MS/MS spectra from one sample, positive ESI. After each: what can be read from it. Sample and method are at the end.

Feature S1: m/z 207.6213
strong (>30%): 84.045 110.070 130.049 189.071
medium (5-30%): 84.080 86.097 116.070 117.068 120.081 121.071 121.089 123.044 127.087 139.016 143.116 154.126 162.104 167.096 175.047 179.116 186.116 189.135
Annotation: Unassigned. Elutes at 1.1 min.

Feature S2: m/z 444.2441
strong (>30%): 244.130
medium (5-30%): 84.079 [C5H10N+] 86.095 [C5H12N+] 128.107 [C7H14NO+] 130.049 [C5H8NO3+] 139.119 147.076 [C5H11N2O3+] 169.131 173.128 [C8H17N2O2+] 188.069 [C11H10NO2+] 195.115 [C15H15+] 197.129 [C10H17N2O2+] 211.141 227.104 [C15H15O2+] 230.112 [C9H16N3O4+] 245.133 329.179 [C14H25N4O5+] 360.690 361.181 442.267
weak (<5%): 110.070 [C5H8N3+] 116.069 [C5H10NO2+]
Annotation: C19H34N5O7+; most likely C19H33N5O7 as [M+H]+. No structure assigned. Elutes at 1.1 min.

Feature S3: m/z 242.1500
strong (>30%): 86.096 [C5H12N+] 197.129 [C10H17N2O2+ loss of CH3NO] 225.124 [C11H17N2O3+ loss of NH3]
medium (5-30%): 84.044 [C4H6NO+] 129.065 [C5H9N2O2+] 198.131 226.126 242.151 [C11H20N3O3+ (precursor)]
Annotation: Tentatively CC(C)CC1NC(=O)C(CCC(N)=O)NC1=O or a related isomer (C11H19N3O3, [M+H]+). Likely class: Carboxylic acids and derivatives. Elutes at 1.1 min.
Ranked candidates for C11H19N3O3 [M+H]+: CC(C)CC1NC(=O)C(CCC(N)=O)NC1=O: 0.63 | 3-(5-butan-2-yl-3,6-dioxopiperazin-2-yl)propanamide, CCC(C)C1NC(=O)C(CCC(N)=O)NC1=O (in silico): 0.03 | not listed: 0.34

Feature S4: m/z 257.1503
strong (>30%): 86.095 [C5H12N+] 120.080 [C8H10N+] 130.049 [C5H8NO3+] 229.156 251.151
medium (5-30%): 84.044 [C4H6NO+] 84.081 [C5H10N+] 100.075 [C5H10NO+] 102.053 104.050 [C7H6N+] 110.069 110.098 123.077 [C3H11N2O3+] 129.100 147.109 171.112 [C8H15N2O2+ loss of C4H6O2] 183.147 [C10H19N2O+ loss of C2H2O3] 223.157 230.159 231.111 252.153 257.152
Annotation: C12H21N2O4+; most likely C12H20N2O4 as [M+H]+. No structure assigned. This scan alone may not settle the call. Elutes at 1.1 min.

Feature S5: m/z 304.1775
strong (>30%): 86.096 [C5H12N+] 189.123 199.181 245.130 304.176 [C15H22N5O2+ (precursor)]
medium (5-30%): 87.100 91.054 [C7H7+] 98.062 102.055 [C4H8NO2+] 110.070 [C5H8N3+] 120.080 [C8H10N+] 129.101 [C6H13N2O+] 156.073 182.084 185.106 [C12H13N2+] 199.125 200.183 216.138 217.135 227.175 261.122 287.149 [C15H19N4O2+ loss of NH3]
Annotation: C15H22N5O2+; most likely C15H21N5O2 as [M+H]+. No structure assigned. Elutes at 1.1 min.
Ranked candidates for C15H21N5O2 [M+H]+: N=C(N)NCCCC1NC(=O)C(Cc2ccccc2)NC1=O: 0.41 | not listed: 0.59

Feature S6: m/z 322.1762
strong (>30%): 120.080 [C8H10N+] 219.149 [C13H19N2O+] 223.108 [C11H15N2O3+ loss of C5H9NO]
medium (5-30%): 121.084 220.151 224.111 247.144 [C14H19N2O2+ loss of C2H5NO2]
Annotation: [M+H]+ of C16H23N3O4; probably Val-Phe-Gly, CC(C)C(N)C(=O)NC(Cc1ccccc1)C(=O)NCC(=O)O or a near isomer. Likely class: Polypeptides. Elutes at 1.2 min.
Ranked candidates for C16H23N3O4 [M+H]+: Val-Phe-Gly, CC(C)C(N)C(=O)NC(Cc1ccccc1)C(=O)NCC(=O)O: 0.79 | not listed: 0.21

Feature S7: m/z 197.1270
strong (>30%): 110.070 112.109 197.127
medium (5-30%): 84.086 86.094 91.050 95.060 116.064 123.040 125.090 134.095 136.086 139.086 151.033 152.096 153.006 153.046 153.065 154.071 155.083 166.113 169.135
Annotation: Ion formula probably C10H17N2O2+. This scan alone may not settle the call. Some main peaks are unassigned, so the spectrum may be mixed. Elutes at 1.2 min.

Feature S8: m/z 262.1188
strong (>30%): 86.095 [C5H12N+] 175.087 [C10H11N2O+ loss of C3H5NO2] 188.070 [C11H10NO2+ loss of C2H6N2O] 203.082 [C11H11N2O2+ loss of C2H5NO] 245.092 [C13H13N2O3+ loss of NH3]
medium (5-30%): 84.081 [C5H10N+] 91.053 [C7H7+] 110.071 [C5H8N3+] 120.081 [C8H10N+] 130.064 [C9H8N+] 132.079 [C9H10N+] 136.077 146.060 [C9H8NO+] 147.091 [C9H11N2+] 156.074 157.134 197.127 204.074 [C10H10N3O2+ loss of C3H6O] 215.120 244.167 245.164 246.095
Annotation: Tentatively Glycyl-tryptophan, NCC(=O)NC(Cc1c[nH]c2ccccc12)C(=O)O or a related isomer (C13H15N3O3, [M+H]+). Elutes at 1.2 min.
Ranked candidates for C13H15N3O3 [M+H]+: Glycyl-tryptophan, NCC(=O)NC(Cc1c[nH]c2ccccc12)C(=O)O: 0.25 | Trp-gly, NC(Cc1c[nH]c2ccccc12)C(=O)NCC(=O)O: 0.06 | not listed: 0.69

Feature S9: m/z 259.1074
strong (>30%): 86.098 120.081 [C8H10N+] 231.116
medium (5-30%): 84.043 [C4H6NO+] 84.078 91.053 [C7H7+] 110.071 130.045 130.065 [C9H8N+] 131.051 146.061 147.093 147.112 155.117 156.074 157.103 186.092 [C12H12NO+ loss of C2H3NO2] 188.068 [C11H10NO2+ loss of C3H5NO] 203.081 [C11H11N2O2+ loss of C3H4O] 228.110 245.093 [C13H13N2O3+ loss of CH2] 259.108 [C14H15N2O3+ (precursor)]
Annotation: Ion formula probably C14H15N2O3+. Elutes at 1.2 min.

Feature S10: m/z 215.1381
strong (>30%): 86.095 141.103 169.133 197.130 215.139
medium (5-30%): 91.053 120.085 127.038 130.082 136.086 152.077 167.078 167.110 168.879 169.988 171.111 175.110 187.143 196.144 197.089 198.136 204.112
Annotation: The ion is C10H19N2O3+. This scan alone may not settle the call. Elutes at 1.2 min.

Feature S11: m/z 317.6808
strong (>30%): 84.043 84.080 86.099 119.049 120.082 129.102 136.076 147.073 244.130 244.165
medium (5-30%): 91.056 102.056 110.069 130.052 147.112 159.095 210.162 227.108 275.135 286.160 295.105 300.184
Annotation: Low-mass fragments fit 102.056 C4H8NO2+, 84.080 C5H10N+. Commonly read as 84.080 (lysine or pipecolate immonium), though other structures fit. Elutes at 1.2 min.

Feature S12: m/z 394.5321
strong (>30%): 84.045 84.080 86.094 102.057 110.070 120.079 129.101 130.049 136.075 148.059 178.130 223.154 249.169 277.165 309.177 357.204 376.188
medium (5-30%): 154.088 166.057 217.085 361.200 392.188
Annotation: Low-mass fragments fit 84.080 C5H10N+, 84.045 C4H6NO+. Commonly read as 84.080 (lysine or pipecolate immonium), 84.045 (glutamate or glutamine fragment), though other structures fit. Elutes at 1.2 min.

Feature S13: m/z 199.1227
strong (>30%): 105.070 [C8H9+ loss of C3H7N2Na] 199.121 [C11H16N2Na+ (precursor)]
medium (5-30%): 79.054 [C6H7+] 86.097 [C5H12N+] 91.055 [C7H7+] 106.074 125.067 153.043 153.065 156.079 [C9H11NNa+ loss of C2H5N] 162.045 170.137 176.053 176.227
weak (<5%): 103.005 103.050 133.014 141.035 158.961 176.196 181.132 197.137
Annotation: Ion formula probably C11H16N2Na+. Another ion of the same compound would help confirm this. Elutes at 1.2 min.

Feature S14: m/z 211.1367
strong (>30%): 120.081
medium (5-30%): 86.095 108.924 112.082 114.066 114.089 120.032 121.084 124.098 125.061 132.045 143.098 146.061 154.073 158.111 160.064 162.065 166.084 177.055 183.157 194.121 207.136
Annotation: Not annotated. Elutes at 1.2 min.

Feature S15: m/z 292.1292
strong (>30%): 146.059 [C9H8NO+] 159.090 [C10H11N2+] 188.071 [C11H10NO2+] 205.096 [C11H13N2O2+ loss of C3H5NO2] 292.130 [C14H18N3O4+ (precursor)]
medium (5-30%): 84.079 [C5H10N+] 86.098 110.074 115.050 [C4H7N2O2+] 118.064 [C8H8N+] 120.080 [C8H10N+] 129.100 130.064 [C9H8N+] 130.087 132.077 144.079 [C10H10N+] 157.096 [C7H13N2O2+] 181.132 189.074 206.105 246.121 [C13H16N3O2+ loss of CH2O2] 247.126
Annotation: [M+H]+ of C14H17N3O4; probably NC(CO)C(=O)NC(Cc1c[nH]c2ccccc12)C(=O)O or a near isomer. Likely class: Carboxylic acids and derivatives. Elutes at 1.3 min.
Ranked candidates for C14H17N3O4 [M+H]+: NC(CO)C(=O)NC(Cc1c[nH]c2ccccc12)C(=O)O: 0.71 | NC(COC(=O)C(N)Cc1c[nH]c2ccccc12)C(=O)O: 0.04 | not listed: 0.25

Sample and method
Source: Escherichia coli
Mass spectrometer: maXis 4G
This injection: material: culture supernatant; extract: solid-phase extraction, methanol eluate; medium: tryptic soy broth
Study: AMG Bloom Attack
MassIVE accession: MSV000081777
